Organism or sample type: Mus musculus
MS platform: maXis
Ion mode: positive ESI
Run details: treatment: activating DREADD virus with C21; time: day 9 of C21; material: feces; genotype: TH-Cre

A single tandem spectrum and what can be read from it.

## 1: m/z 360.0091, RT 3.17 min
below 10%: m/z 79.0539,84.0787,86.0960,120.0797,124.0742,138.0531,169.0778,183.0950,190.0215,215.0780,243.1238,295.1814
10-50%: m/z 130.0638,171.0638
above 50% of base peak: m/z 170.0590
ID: Small ions: 130.0638 C9H8N+, 120.0797 C8H10N+, 86.0960 C5H12N+, 79.0539 C6H7+.
